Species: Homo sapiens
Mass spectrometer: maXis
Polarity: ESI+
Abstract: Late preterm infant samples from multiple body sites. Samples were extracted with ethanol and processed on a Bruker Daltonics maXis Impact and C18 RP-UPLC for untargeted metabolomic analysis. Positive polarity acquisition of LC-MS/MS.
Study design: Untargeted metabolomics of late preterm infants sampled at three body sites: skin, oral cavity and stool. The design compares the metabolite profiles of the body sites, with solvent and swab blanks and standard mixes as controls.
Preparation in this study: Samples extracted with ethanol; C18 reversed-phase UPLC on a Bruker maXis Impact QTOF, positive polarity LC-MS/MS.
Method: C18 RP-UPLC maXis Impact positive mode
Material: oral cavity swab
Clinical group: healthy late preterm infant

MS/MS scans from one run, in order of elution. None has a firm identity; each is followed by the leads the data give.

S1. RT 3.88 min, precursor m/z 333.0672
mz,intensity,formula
333.0677,5,
215.0248,9,
197.0153,4,
150.0644,12,
149.0617,100,
105.0344,26,C7H5O+
Identity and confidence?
Tentatively Sulfadimethoxine, COc1cc(NS(=O)(=O)c2ccc(N)cc2)nc(OC)n1 (C12H14N4O4S, [M+Na]+). This ion alone may not settle the call.

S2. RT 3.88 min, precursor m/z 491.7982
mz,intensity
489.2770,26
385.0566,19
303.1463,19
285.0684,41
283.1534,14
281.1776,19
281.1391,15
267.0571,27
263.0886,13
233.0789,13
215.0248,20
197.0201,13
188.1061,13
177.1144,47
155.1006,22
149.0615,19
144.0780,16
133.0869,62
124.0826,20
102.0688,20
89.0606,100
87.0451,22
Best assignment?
Small ions: 89.0606 C4H9O2+, 87.0451 C4H7O2+. Commonly read as 89.0606 (polyethylene glycol unit), though other structures fit.

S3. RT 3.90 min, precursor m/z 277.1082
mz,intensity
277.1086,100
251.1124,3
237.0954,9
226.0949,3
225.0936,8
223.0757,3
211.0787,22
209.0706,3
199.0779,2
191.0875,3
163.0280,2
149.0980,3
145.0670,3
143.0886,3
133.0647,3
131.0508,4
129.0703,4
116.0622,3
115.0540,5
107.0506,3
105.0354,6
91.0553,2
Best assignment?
Tentative composition C15H17O5+.

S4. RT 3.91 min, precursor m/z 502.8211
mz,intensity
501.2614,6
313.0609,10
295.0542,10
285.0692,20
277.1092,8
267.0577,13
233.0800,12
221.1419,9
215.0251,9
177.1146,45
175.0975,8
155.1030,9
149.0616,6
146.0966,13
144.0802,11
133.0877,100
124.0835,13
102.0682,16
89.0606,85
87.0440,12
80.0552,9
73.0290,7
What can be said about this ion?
Small ions: 89.0606 C4H9O2+, 87.0440 C4H7O2+, 73.0290 C3H5O2+. Commonly read as 89.0606 (polyethylene glycol unit), though other structures fit.

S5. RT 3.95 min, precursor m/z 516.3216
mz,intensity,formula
513.2735,7,
309.1363,8,
307.1534,9,
306.1445,15,
305.1396,72,
303.1205,7,
267.0587,7,
233.0819,17,C13H13O4+
215.0238,8,
178.1183,7,
177.1134,30,C8H17O4+
155.1023,12,
149.0613,8,C9H9O2+
146.0955,7,C10H12N+
134.0950,9,C9H12N+
133.0872,88,C6H13O3+
124.0813,24,
102.0689,34,
89.0602,100,C4H9O2+
87.0447,21,C4H7O2+
80.0543,17,
73.0292,24,C3H5O2+
What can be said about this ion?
Tentative composition C26H46NO9+. A better scan would help confirm this.

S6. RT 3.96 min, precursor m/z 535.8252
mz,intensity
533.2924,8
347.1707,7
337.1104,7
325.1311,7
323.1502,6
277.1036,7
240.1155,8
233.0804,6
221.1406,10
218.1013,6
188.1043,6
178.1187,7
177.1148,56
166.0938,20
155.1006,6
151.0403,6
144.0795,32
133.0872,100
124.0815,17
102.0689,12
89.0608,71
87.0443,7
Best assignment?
Small ions: 89.0608 C4H9O2+, 87.0443 C4H7O2+. Commonly read as 89.0608 (polyethylene glycol unit), though other structures fit.

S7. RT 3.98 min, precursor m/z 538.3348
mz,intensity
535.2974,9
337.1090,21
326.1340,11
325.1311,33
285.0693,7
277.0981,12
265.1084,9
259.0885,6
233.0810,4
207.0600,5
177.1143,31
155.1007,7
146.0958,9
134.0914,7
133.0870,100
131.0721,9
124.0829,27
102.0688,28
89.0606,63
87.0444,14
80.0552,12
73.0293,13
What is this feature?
Small ions: 89.0606 C4H9O2+, 87.0444 C4H7O2+, 73.0293 C3H5O2+. Commonly read as 89.0606 (polyethylene glycol unit), though other structures fit.

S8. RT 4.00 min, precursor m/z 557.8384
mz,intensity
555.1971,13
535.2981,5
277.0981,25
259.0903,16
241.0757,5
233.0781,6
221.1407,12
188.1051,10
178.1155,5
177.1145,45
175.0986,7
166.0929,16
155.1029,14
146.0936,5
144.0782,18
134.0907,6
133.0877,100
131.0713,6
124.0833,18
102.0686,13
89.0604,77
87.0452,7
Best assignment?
Small ions: 89.0604 C4H9O2+, 87.0452 C4H7O2+. Commonly read as 89.0604 (polyethylene glycol unit), though other structures fit.

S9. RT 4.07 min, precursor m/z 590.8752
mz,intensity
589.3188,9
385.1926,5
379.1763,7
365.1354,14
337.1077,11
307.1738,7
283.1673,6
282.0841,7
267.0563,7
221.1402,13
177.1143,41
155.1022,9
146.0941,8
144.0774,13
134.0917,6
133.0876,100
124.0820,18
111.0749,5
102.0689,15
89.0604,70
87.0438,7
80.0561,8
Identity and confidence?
Small ions: 89.0604 C4H9O2+, 87.0438 C4H7O2+. Commonly read as 89.0604 (polyethylene glycol unit), though other structures fit.

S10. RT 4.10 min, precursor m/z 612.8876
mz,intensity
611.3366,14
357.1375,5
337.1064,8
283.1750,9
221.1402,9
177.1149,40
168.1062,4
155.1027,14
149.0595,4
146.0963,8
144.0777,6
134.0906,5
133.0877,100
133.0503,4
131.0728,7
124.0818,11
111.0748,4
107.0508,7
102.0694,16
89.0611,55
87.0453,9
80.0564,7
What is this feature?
Small ions: 89.0611 C4H9O2+, 87.0453 C4H7O2+. Commonly read as 89.0611 (polyethylene glycol unit), though other structures fit.

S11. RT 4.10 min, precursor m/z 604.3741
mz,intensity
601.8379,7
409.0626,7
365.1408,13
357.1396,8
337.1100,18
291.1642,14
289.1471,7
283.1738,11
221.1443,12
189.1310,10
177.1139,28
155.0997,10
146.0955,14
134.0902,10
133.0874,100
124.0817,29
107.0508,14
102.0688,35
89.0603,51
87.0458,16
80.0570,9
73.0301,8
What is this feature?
Small ions: 89.0603 C4H9O2+, 87.0458 C4H7O2+, 73.0301 C3H5O2+. Commonly read as 89.0603 (polyethylene glycol unit), though other structures fit.

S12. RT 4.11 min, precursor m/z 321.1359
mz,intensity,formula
319.1534,36,
319.1218,67,
305.1779,58,
267.0872,22,C13H15O6+ (loss of C4H6)
233.0823,100,C13H13O4+ (loss of C4H8O2)
215.0347,21,
167.0725,21,C9H11O3+
123.0820,41,C8H11O+
107.0506,25,C7H7O+
95.0842,21,C7H11+
Annotation?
Tentative composition C17H21O6+. A better scan would help confirm this.

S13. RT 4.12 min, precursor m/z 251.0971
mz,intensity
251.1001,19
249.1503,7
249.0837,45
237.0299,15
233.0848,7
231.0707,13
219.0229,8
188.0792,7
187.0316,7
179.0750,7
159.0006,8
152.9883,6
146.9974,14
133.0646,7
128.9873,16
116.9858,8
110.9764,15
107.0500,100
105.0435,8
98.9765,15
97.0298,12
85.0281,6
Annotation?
Candidate ion formulas, none certain: C11H15N4OS+, score 0.55. The first would be C11H14N4OS as [M+H]+. Under C11H15N4OS+: fragments: 233.0848 C11H13N4S+, 187.0316 C10H7N2S+, 152.9883 C4HN4OS+, 133.0646 C9H9O+, 107.0500 C7H7O+, 105.0435 C6H5N2+.

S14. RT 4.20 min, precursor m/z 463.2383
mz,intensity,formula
349.1840,15,
319.1737,13,C15H27O7+
307.1743,25,C14H27O7+
283.1717,14,C19H23O2+
213.1292,13,C15H17O+
189.1301,20,
187.1148,16,
185.0976,7,C13H13O+
173.0979,19,C12H13O+
173.0616,56,C11H9O2+
171.0826,10,C12H11O+
159.0828,12,
157.0672,10,
149.0608,9,C9H9O2+
147.0817,24,C10H11O+
145.0664,14,C10H9O+
133.0663,16,C9H9O+
132.0542,8,
131.0500,44,C9H7O+
121.0660,9,C8H9O+
108.0530,9,
107.0502,100,C7H7O+
What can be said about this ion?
[M+H]+ of C25H34O8; a weak lead is OCC1OC(OC(CCCCc2ccc(O)cc2)CCc2ccc(O)cc2)C(O)C(O)C1O or something close to it. A better scan would help confirm this.

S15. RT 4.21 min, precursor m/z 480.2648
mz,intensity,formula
477.2638,4,
357.1435,4,
284.1763,6,
283.1739,35,C12H27O7+
265.1616,3,
260.1032,6,
251.0950,4,
190.1331,4,
189.1304,24,
177.1155,3,
177.0092,7,
158.9977,9,
147.0829,10,
133.0871,4,C6H13O3+
133.0671,7,
108.0530,8,
107.0501,100,C7H7O+
85.0296,4,C4H5O2+
Annotation?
[M+NH4]+ of C25H34O8; a weak lead is OCC1OC(OC(CCCCc2ccc(O)cc2)CCc2ccc(O)cc2)C(O)C(O)C1O or something close to it. Likely class: Diarylheptanoids.
Candidates for C25H34O8 [M+NH4]+, with the chance of each: OCC1OC(OC(CCCCc2ccc(O)cc2)CCc2ccc(O)cc2)C(O)C(O)C1O: 0.68; OCC1OC(Oc2ccc(CCCCC(O)CCc3ccc(O)cc3)cc2)C(O)C(O)C1O: 0.03; something else: 0.29

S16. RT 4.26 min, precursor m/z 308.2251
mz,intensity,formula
308.2266,100,
291.2176,12,
290.2145,51,C18H28NO2+ (loss of H2O)
262.2174,10,C17H28NO+ (loss of CH2O2)
215.0318,13,
189.1270,8,C13H17O+
179.1323,11,
155.1076,8,C9H15O2+
151.1142,13,
150.9860,10,
149.0990,16,
147.1211,8,
147.0815,8,C10H11O+
137.0953,8,C9H13O+
133.1028,8,C10H13+
123.0779,7,
119.0866,9,C9H11+
109.1017,11,C8H13+
107.0857,8,C8H11+
105.0333,15,C7H5O+
95.0864,9,C7H11+
93.0709,8,C7H9+
What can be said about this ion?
Tentative composition C18H30NO3+.

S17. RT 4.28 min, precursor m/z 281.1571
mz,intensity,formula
239.1072,4,C16H15O2+ (loss of C3H6)
225.0946,23,
215.0254,17,
213.0929,6,C14H13O2+ (loss of C5H8)
212.0808,10,
211.0772,100,C14H11O2+ (loss of C5H10)
210.0720,7,
207.0831,8,C15H11O+ (loss of C4H10O)
199.0804,15,
198.0667,8,
197.0615,29,C13H9O2+ (loss of C6H12)
193.0656,11,C14H9O+ (loss of C5H12O)
183.0807,10,C13H11O+ (loss of C6H10O)
181.0671,6,C13H9O+
179.0883,6,
165.0721,10,C13H9+
155.0874,5,C12H11+
153.0690,5,C12H9+
149.0625,7,
125.0959,4,C8H13O+
107.0509,9,C7H7O+
105.0348,20,C7H5O+
What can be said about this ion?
Tentative composition C19H21O2+. A better scan would help confirm this.

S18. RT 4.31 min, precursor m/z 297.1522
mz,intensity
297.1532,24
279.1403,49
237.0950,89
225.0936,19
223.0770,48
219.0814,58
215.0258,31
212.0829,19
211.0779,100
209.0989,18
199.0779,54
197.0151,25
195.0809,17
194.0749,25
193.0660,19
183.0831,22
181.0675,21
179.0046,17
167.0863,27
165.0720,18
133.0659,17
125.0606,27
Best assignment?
Likely metal adduct ion.

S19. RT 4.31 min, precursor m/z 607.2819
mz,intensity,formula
399.0762,7,
365.1406,9,C15H25O10+
349.1873,8,C16H29O8+
337.1104,19,C13H21O10+
313.0607,6,
307.1085,8,
293.1774,9,C17H25O4+
291.1627,8,C17H23O4+
289.0951,9,C12H17O8+
285.0654,7,
283.1710,12,C19H23O2+
189.1277,9,C13H17O+
187.0599,6,C8H11O5+
163.0620,27,C6H11O5+
145.0511,96,C6H9O4+
127.0401,100,C6H7O3+
109.0286,14,C6H5O2+
107.0493,13,C7H7O+
103.0400,50,C4H7O3+
99.0444,9,C5H7O2+
97.0290,10,C5H5O2+
85.0294,7,C4H5O2+
What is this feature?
Ion C31H43O12+, likely [M+H]+ of C31H42O12; structure open. A better scan would help confirm this.
Candidates for C31H42O12 [M+H]+, with the chance of each: CC(O)(CC(=O)O)CC(=O)OCC1OC(OC(CCCCc2ccc(O)cc2)CCc2ccc(O)cc2)C(O)C(O)C1O (in silico): 0.11; something else: 0.89

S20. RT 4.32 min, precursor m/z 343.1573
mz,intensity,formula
275.2017,8,
211.1734,5,
193.1607,7,
175.1498,7,C13H19+
165.1305,6,
164.0808,9,
163.0773,100,C10H11O2+
155.1078,9,C9H15O2+
149.0974,22,C10H13O+
149.0605,7,C9H9O2+
135.0820,7,C9H11O+
131.0849,7,C10H11+
127.1142,9,
127.0796,6,
125.0978,11,C8H13O+
123.0827,7,
119.0873,7,C9H11+
107.0872,7,C8H11+
106.0379,9,
105.0345,89,C7H5O+
95.0864,6,C7H11+
95.0493,5,C6H7O+
What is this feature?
[M+H]+ of C20H22O5; a weak lead is Di(propylene glycol) dibenzoate, CC(COCC(C)OC(=O)c1ccccc1)OC(=O)c1ccccc1 or something close to it.
Candidates for C20H22O5 [M+H]+, with the chance of each: Di(propylene glycol) dibenzoate, CC(COCC(C)OC(=O)c1ccccc1)OC(=O)c1ccccc1: 0.43; 3-(3-benzoyloxypropoxy)propyl benzoate, O=C(OCCCOCCCOC(=O)c1ccccc1)c1ccccc1: 0.07; something else: 0.50

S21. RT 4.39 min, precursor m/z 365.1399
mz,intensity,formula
365.1400,71,precursor
363.2144,28,
363.1838,11,
303.1652,8,
277.1452,7,C16H21O4+ (loss of C4HNaO)
273.0974,6,
267.0552,6,
260.1401,19,
259.1355,100,C16H19O3+
243.0994,7,
241.1244,8,C16H17O2+
215.0272,18,
209.1114,6,
197.0137,6,
179.0047,9,
167.0255,7,
165.0934,7,
149.0592,8,
131.0857,8,C10H11+
119.0860,8,C9H11+
117.0702,9,C9H9+
105.0322,13,
What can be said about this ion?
Tentative composition C20H22NaO5+. A better scan would help confirm this.

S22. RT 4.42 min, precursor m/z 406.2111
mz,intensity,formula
373.2340,6,
245.1395,7,C12H21O5+
233.0777,5,
231.1277,7,
227.1315,9,
217.1457,9,C11H21O4+
215.0235,8,
199.0988,7,
189.1151,6,
175.0978,6,C8H15O4+
157.0865,6,C8H13O3+
150.1013,14,
149.0974,100,C10H13O+
149.0587,9,C9H9O2+
132.0891,9,
131.0870,86,C10H11+
125.0950,7,C8H13O+
107.0865,31,C8H11+
105.0693,13,C8H9+
105.0343,13,C7H5O+
95.0488,14,C6H7O+
81.0708,6,C6H9+
Identity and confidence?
Ion C18H32NO9+, likely [M+NH4]+ of C18H28O9; structure open.
